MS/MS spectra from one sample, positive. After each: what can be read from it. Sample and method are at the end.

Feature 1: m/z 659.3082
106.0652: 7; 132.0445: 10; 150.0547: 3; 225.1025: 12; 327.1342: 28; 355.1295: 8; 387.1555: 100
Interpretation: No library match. Tentative formulas, best first: C36H43N4O8+, score 0.13. Fragments with one fitting formula: 106.0652 C7H8N+. Observed at 7.7 min.

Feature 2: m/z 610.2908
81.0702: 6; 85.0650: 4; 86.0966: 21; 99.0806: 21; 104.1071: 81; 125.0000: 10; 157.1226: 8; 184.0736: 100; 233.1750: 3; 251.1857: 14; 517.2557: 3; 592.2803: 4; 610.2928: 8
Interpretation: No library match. Tentative formulas, best first: C32H46NNaO7P+, score 0.22. Fragments with one fitting formula: 157.1226 C9H17O2+, 104.1071 C5H14NO+, 99.0806 C6H11O+, 86.0966 C5H12N+, 81.0702 C6H9+. Possible markers: 104.1071 (choline). Observed at 7.7 min.

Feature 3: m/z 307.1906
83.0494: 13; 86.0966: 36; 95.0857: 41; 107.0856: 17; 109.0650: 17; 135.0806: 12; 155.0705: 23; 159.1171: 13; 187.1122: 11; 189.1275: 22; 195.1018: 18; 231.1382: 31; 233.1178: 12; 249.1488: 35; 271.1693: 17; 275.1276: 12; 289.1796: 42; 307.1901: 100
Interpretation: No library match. No confident formula. Mass differences fit H2O to 289.1796, 2 H2O to 271.1693. Fragments with one fitting formula: 159.1171 C12H15+, 155.0705 C8H11O3+, 135.0806 C9H11O+, 109.0650 C7H9O+, 107.0856 C8H11+, 95.0857 C7H11+, 86.0966 C5H12N+, 83.0494 C5H7O+. Possible markers: 86.0966 (leucine or isoleucine immonium). Observed at 7.8 min.

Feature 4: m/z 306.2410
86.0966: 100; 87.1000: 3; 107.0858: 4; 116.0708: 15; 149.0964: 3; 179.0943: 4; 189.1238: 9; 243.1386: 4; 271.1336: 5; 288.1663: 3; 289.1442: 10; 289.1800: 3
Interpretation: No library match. No confident formula. Fragments with one fitting formula: 116.0708 C5H10NO2+, 86.0966 C5H12N+. Possible markers: 86.0966 (leucine or isoleucine immonium). Observed at 7.8 min.

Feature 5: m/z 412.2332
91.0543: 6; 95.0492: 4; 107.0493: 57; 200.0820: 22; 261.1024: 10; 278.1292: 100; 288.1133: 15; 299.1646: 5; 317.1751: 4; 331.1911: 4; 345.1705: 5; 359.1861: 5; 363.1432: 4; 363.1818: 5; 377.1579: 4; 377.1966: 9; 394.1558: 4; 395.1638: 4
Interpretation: The ion is C21H34NO7+. This scan alone may not settle the call. Observed at 7.8 min.

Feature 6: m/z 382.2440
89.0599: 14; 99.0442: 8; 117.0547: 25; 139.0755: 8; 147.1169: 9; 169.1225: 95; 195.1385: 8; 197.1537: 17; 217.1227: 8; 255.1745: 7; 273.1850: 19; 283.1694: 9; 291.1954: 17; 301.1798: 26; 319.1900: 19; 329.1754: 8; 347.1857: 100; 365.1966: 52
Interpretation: The ion is C17H36NO8+. This scan alone may not settle the call. Much of the strong signal is not assigned to this ion. Observed at 7.9 min.

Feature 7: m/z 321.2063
81.0701: 45 C6H9+; 85.0650: 46 C5H9O+; 93.0701: 42 C7H9+; 95.0857: 96 C7H11+; 107.0857: 51 C8H11+; 121.1014: 49 C9H13+; 139.1118: 55 C9H15O+ (loss of C10H14O3); 145.1014: 43; 151.0756: 44 C9H11O2+ (loss of C10H18O2); 153.0549: 42 C8H9O3+ (loss of C11H20O); 193.0862: 100 C11H13O3+ (loss of C8H16O); 201.1274: 41 C14H17O+ (loss of C5H12O3); 243.1384: 56 C16H19O2+ (loss of C3H10O2); 275.1643: 41 C17H23O3+ (loss of C2H6O); 285.1854: 46 C19H25O2+ (loss of 2 H2O); 303.1592: 70; 303.1959: 68 C19H27O3+ (loss of H2O); 321.2057: 67 C19H29O4+ precursor
Interpretation: C19H29O4+; most likely C19H28O4 as [M+H]+. No structure assigned. Observed at 8.0 min.

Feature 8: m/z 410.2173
107.0858: 32 C8H11+; 255.1378: 31; 259.1694: 35 C17H23O2+ (loss of C4H9NO5); 269.1537: 34 C18H21O2+ (loss of C3H11NO5); 297.1486: 38 C19H21O3+ (loss of C2H11NO4); 301.1437: 30 C18H21O4+ (loss of C3H11NO3); 301.1800: 30 C19H25O3+ (loss of C2H7NO4); 315.1592: 53 C19H23O4+ (loss of C2H9NO3); 329.1747: 37 C20H25O4+ (loss of CH7NO3); 333.1702: 30 C19H25O5+ (loss of C2H7NO2); 343.1541: 53 C20H23O5+ (loss of CH9NO2); 347.1856: 49 C20H27O5+ (loss of CH5NO2); 357.1693: 41 C21H25O5+ (loss of 2 H2O + NH3); 357.2073: 35; 361.1649: 68 C20H25O6+ (loss of CH7NO); 375.1802: 100 C21H27O6+ (loss of H2O + NH3); 375.2184: 36; 393.1920: 69 C21H29O7+ (loss of NH3)
Interpretation: C21H32NO7+; most likely C21H28O7 as [M+NH4]+. No structure assigned. Observed at 8.0 min.

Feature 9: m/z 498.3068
85.0286: 4 C4H5O2+; 86.0602: 27 C4H8NO+; 93.0701: 4; 95.0491: 4 C6H7O+; 95.0858: 5 C7H11+; 98.0602: 8 C5H8NO+; 107.0856: 5 C8H11+; 109.0649: 6 C7H9O+; 110.0601: 10 C6H8NO+; 119.0859: 5 C9H11+; 121.1012: 5 C9H13+; 123.0807: 5 C8H11O+; 133.1010: 5; 140.0705: 5 C7H10NO2+; 145.1010: 4; 158.0815: 13 C7H12NO3+; 161.0965: 4; 176.0920: 100 C7H14NO4+
Interpretation: Ion formula probably C26H44NO8+. Observed at 8.0 min.

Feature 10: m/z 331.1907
81.0702: 35 C6H9+; 85.1014: 29 C6H13+; 91.0543: 26 C7H7+; 93.0701: 35 C7H9+; 95.0856: 40 C7H11+; 105.0700: 28 C8H9+; 107.0857: 42 C8H11+; 113.0961: 32 C7H13O+; 119.0858: 35 C9H11+; 121.1013: 36 C9H13+; 125.0964: 28 C8H13O+; 131.0856: 31 C10H11+; 149.0963: 28 C10H13O+ (loss of C10H14O3); 185.1172: 28 C10H17O3+ (loss of C10H10O); 277.2165: 49; 295.2273: 77; 313.1802: 58 C20H25O3+ (loss of H2O); 331.1908: 100 C20H27O4+ precursor
Interpretation: The ion is C20H27O4+. Observed at 8.1 min.

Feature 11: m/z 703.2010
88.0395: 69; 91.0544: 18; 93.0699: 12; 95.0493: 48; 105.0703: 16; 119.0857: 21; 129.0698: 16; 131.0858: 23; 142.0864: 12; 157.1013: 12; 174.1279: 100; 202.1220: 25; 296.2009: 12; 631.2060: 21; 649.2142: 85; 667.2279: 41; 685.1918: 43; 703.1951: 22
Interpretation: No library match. No confident formula. Mass differences fit H2O to 685.1918. Fragments with one fitting formula: 174.1279 C12H16N+, 157.1013 C12H13+, 142.0864 C7H12NO2+, 131.0858 C10H11+, 129.0698 C10H9+, 119.0857 C9H11+, 105.0703 C8H9+, 95.0493 C6H7O+, 93.0699 C7H9+, 91.0544 C7H7+, 88.0395 C3H6NO2+. Possible markers: 91.0544 (benzyl or tropylium). Observed at 8.1 min.

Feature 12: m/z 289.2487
85.0287: 6 C4H5O2+; 133.1013: 7; 135.0805: 8 C9H11O+ (loss of C6H22N2O2); 145.1013: 7; 149.1325: 9 C11H17+ (loss of C4H16N2O3); 151.0755: 13 C9H11O2+ (loss of C6H22N2O); 159.1170: 7; 166.1591: 8; 167.1432: 6; 187.1118: 7; 194.1539: 6 C12H20NO+ (loss of C3H13NO2); 212.1647: 100 C12H22NO2+ (loss of C3H11NO); 215.1055: 8; 229.1220: 6; 229.1585: 7; 244.1910: 19 C13H26NO3+ (loss of C2H7N); 245.1747: 9; 271.1697: 24
Interpretation: Ion formula probably C15H33N2O3+. Observed at 8.2 min.

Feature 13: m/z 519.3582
214.1592: 18 C15H20N+; 229.1828: 12 C16H23N+•; 256.2062: 8 C18H26N+; 324.2687: 5 C23H34N+ (loss of C10H13NO3); 475.3687: 100 C32H47N2O+ (loss of CO2); 519.3584: 56 C33H47N2O3+ precursor
Interpretation: C33H47N2O3+; most likely C33H46N2O3 as [M+H]+. No structure assigned. Observed at 8.2 min.

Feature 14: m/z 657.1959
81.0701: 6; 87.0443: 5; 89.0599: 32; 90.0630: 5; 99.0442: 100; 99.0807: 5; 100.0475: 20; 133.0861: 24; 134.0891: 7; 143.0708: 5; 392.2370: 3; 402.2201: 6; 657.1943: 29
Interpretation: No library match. No confident formula. Fragments with one fitting formula: 99.0807 C6H11O+, 99.0442 C5H7O2+, 89.0599 C4H9O2+, 87.0443 C4H7O2+, 81.0701 C6H9+. Possible markers: 89.0599 (polyethylene glycol unit). Observed at 8.2 min.

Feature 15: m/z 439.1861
95.0493: 23 C6H7O+; 95.0856: 9 C7H11+; 107.0492: 8 C7H7O+; 109.0650: 7 C7H9O+; 119.0857: 7 C9H11+; 243.1145: 12; 305.1275: 13; 311.1383: 10 C18H19N2O3+ (loss of C6H8O3); 323.1392: 61 C19H19N2O3+ (loss of C5H8O3); 337.1543: 14 C20H21N2O3+ (loss of C4H6O3); 347.1407: 8; 361.1554: 26 C22H21N2O3+ (loss of C2H6O3); 365.1500: 100 C21H21N2O4+ (loss of C3H6O2); 389.1499: 8 C23H21N2O4+ (loss of CH6O2); 397.1761: 35 C22H25N2O5+ (loss of C2H2O); 407.1584: 15; 421.1749: 17; 439.1819: 25 C24H27N2O6+ precursor
Interpretation: C24H27N2O6+; most likely C24H26N2O6 as [M+H]+. No structure assigned. Observed at 8.3 min.

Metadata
Source given for the study: Ocean Environmental Samples
Instrument: Q Exactive
Method: Q Exactive
Data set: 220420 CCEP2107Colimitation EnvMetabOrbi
